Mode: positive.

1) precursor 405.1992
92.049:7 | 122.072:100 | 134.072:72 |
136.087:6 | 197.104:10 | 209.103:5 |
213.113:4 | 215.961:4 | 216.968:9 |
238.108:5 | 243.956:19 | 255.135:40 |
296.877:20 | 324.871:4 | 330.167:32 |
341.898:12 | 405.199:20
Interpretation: Neutral losses: C2H5NO2 to 330.167. Fragments with one fitting formula: 136.087 C7H10N3+, 134.072 C7H8N3+, 122.072 C6H8N3+, 92.049 C6H6N+. No confident formula. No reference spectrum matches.

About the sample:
Instrument: Q Exactive
Preparation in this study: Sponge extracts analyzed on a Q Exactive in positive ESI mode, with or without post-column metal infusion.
Study design: Sponge extracts were analyzed by LC-MS in positive mode to look for halogenated metabolites. Samples were run without metal infusion and with post-column infusion of calcium, vanadium and magnesium or of iron, copper and zinc to detect metal adducts.
Sample metadata: method: positive mode, no metal infusion; material: sponge extract
Dataset: 06102022 QE pos-mode
MassIVE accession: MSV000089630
